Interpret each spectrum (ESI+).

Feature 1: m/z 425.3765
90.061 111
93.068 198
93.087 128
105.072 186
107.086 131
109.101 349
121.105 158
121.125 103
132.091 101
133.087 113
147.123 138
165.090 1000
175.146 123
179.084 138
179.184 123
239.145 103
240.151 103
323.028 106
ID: Best ion formula, uncertain: C30H49O+. Much of the strong signal is not assigned to this ion. Elutes at 22.4 min.

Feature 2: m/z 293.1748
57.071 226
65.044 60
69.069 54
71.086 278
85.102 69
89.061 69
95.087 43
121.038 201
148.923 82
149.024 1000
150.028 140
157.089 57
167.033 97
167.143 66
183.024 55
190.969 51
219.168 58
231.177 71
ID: Best ion formula, uncertain: C17H25O4+. A better scan would help confirm this. Elutes at 24.9 min.
Possible structures for C17H24O4 [M+H]+ (probability): monoisononyl phthalate, CC(C)CCCCCCOC(=O)c1ccccc1C(=O)O (0.07) | 2-(4-methyloctoxycarbonyl)benzoic acid, CCCCC(C)CCCOC(=O)c1ccccc1C(=O)O (0.04) | 2-nonoxycarbonylbenzoic acid, CCCCCCCCCOC(=O)c1ccccc1C(=O)O (0.04) | not listed (0.85)
Peak assignments: 57.071 C4H9+ | 71.086 C5H11+ | 149.024 C8H5O3+ | 167.033 C8H7O4+ | 167.143 C11H19O+

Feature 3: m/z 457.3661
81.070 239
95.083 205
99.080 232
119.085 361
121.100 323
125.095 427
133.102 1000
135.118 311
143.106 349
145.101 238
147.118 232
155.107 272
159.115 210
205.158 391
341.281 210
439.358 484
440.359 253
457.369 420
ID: Composition C30H49O3+; not identified further. Elutes at 23.7 min.
Possible structures for C30H48O3 [M+H]+ (probability): Trametenolic acid, CC(C)=CCCC(C(=O)O)C1CCC2(C)C3=C(CCC12C)C1(C)CCC(O)C(C)(C)C1CC3 (0.35) | niloticin, CC(CC(O)C1OC1(C)C)C1CCC2(C)C3=CCC4C(C)(C)C(=O)CCC4(C)C3CCC12C (0.11) | not listed (0.54)
Peak assignments: 81.070 C6H9+ | 99.080 C6H11O+ | 119.085 C9H11+ | 121.100 C9H13+ | 125.095 C8H13O+ | 143.106 C8H15O2+ | 145.101 C11H13+ | 205.158 C14H21O+ | 341.281 C24H37O+ | 439.358 C30H47O2+ (H2O lost) | 457.369 C30H49O3+ precursor

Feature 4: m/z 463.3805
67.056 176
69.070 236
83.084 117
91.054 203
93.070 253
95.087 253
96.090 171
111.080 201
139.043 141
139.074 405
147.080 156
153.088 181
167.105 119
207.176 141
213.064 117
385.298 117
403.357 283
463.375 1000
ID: Low-mass fragments fit 93.070 C7H9+, 91.054 C7H7+, 69.070 C5H9+. Elutes at 26.7 min.

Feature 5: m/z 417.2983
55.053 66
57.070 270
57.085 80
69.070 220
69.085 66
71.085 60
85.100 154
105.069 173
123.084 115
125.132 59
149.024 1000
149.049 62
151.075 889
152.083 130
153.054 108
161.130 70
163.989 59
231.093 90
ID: Best ion formula, uncertain: C26H41O4+. Elutes at 25.1 min.
Possible structures for C26H40O4 [M+H]+ (probability): 2-[(Z)-octadec-9-enoxy]carbonylbenzoic acid, CCCCCCCCC=CCCCCCCCCOC(=O)c1ccccc1C(=O)O (0.11) | 2-[(E)-octadec-3-enoxy]carbonylbenzoic acid, CCCCCCCCCCCCCCC=CCCOC(=O)c1ccccc1C(=O)O (0.04) | not listed (0.85)
Peak assignments: 55.053 C4H7+ | 57.070 C4H9+ | 69.070 C5H9+ | 71.085 C5H11+ | 85.100 C6H13+ | 105.069 C8H9+ | 125.132 C9H17+ | 149.024 C8H5O3+ | 151.075 C9H11O2+ | 152.083 C9H12O2+• | 153.054 C8H9O3+

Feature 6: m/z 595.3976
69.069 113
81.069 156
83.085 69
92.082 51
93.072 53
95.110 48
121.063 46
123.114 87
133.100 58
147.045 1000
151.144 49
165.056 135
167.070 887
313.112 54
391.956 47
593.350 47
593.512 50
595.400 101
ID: Low-mass fragments fit 133.100 C10H13+, 83.085 C6H11+, 81.069 C6H9+, 69.069 C5H9+. Elutes at 26.6 min.

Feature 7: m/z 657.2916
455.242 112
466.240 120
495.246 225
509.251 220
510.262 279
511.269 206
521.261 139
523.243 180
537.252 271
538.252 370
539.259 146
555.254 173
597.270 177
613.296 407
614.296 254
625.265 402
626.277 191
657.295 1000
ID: Neutral losses: CH4O to 625.265, C2H4O2 to 597.270. Elutes at 26.2 min.

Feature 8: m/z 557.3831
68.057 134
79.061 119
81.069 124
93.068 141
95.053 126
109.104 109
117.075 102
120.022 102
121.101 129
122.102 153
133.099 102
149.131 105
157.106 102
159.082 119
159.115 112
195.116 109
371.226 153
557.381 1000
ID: Best ion formula, uncertain: C34H53O6+. Elutes at 22.9 min.

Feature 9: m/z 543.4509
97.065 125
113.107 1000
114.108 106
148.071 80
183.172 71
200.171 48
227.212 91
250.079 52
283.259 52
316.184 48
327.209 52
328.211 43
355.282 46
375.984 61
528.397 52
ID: Low-mass fragments fit 113.107 C6H13N2+, 97.065 C6H9O+. Elutes at 27.2 min.

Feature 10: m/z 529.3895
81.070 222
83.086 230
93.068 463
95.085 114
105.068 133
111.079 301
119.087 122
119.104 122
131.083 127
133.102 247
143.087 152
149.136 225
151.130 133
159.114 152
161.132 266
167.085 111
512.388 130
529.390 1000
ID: Low-mass fragments fit 161.132 C12H17+, 133.102 C10H13+, 95.085 C7H11+, 83.086 C6H11+, 81.070 C6H9+. Elutes at 25.0 min.

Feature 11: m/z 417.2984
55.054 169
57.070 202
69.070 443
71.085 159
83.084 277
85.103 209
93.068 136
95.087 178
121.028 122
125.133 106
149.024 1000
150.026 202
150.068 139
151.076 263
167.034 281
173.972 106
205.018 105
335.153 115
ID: Best ion formula, uncertain: C26H41O4+. Likely class: Benzene and substituted derivatives. Elutes at 24.6 min.
Peak assignments: 55.054 C4H7+ | 57.070 C4H9+ | 69.070 C5H9+ | 71.085 C5H11+ | 83.084 C6H11+ | 121.028 C7H5O2+ | 149.024 C8H5O3+ | 150.068 C9H10O2+• | 151.076 C9H11O2+ | 167.034 C8H7O4+

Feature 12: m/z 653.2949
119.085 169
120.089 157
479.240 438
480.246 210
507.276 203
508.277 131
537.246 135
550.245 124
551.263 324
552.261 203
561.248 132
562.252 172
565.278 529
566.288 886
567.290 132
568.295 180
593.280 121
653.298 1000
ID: Best ion formula, uncertain: C37H41N4O7+. Elutes at 26.9 min.
Peak assignments: 119.085 C9H11+ | 550.245 C34H34N2O5+• | 551.263 C33H35N4O4+ | 552.261 C34H36N2O5+• | 561.248 C34H33N4O4+ (C3H8O3 lost) | 562.252 C31H36N3O7+ (C6H5N lost) | 565.278 C34H37N4O4+ (C3H4O3 lost) | 653.298 C37H41N4O7+ precursor

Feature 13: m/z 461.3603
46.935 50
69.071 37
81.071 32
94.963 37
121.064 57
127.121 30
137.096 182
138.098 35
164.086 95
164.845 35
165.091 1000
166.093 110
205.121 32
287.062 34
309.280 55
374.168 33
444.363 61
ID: Ion C29H49O4+, likely [M+H]+ of C29H48O4; structure open. Elutes at 22.4 min.
Possible structures for C29H48O4 [M+H]+ (probability): 13'-carboxy-alpha-tocopherol, Cc1c(C)c2c(c(C)c1O)CCC(C)(CCCC(C)CCCC(C)CCCC(C)C(=O)O)O2 (0.43) | not listed (0.57)
Peak assignments: 121.064 C8H9O+ | 137.096 C9H13O+ | 165.091 C10H13O2+

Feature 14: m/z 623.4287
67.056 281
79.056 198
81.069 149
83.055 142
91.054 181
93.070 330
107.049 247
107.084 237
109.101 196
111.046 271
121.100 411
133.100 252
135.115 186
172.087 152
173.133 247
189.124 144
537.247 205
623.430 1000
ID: Low-mass fragments fit 173.133 C13H17+, 121.100 C9H13+, 109.101 C8H13+, 107.049 C7H7O+, 93.070 C7H9+, 91.054 C7H7+, 81.069 C6H9+. Elutes at 25.1 min.

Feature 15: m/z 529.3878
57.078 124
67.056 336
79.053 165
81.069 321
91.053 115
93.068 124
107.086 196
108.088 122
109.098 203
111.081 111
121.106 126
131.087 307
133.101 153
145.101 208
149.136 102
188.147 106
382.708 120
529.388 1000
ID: Best ion formula, uncertain: C33H53O5+. Elutes at 23.9 min.

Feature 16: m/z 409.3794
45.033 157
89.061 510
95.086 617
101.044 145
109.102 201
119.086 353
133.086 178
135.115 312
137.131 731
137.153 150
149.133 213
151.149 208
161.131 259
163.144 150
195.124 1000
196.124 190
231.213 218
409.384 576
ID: Low-mass fragments fit 149.133 C11H17+, 133.086 C6H13O3+, 95.086 C7H11+, 45.033 C2H5O+. Elutes at 24.5 min.

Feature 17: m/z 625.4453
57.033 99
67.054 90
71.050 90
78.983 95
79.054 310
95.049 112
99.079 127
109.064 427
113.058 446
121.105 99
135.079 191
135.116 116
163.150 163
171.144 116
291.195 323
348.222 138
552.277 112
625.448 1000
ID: Best ion formula, uncertain: C39H61O6+. A better scan would help confirm this. Elutes at 23.9 min.

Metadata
Sample origin: Nepenthes x ventrata
Acquired on: Bruker Daltonics maXis series
Sample: material: leaf blade; extract: polar (methanol buffer); time: 72 h; method: concentrated injection, positive mode; treatment: fed Drosophila melanogaster
Study: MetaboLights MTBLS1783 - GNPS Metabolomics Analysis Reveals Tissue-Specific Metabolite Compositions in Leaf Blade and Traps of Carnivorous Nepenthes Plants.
Tags: GNPS Metabolomics MetaboLights
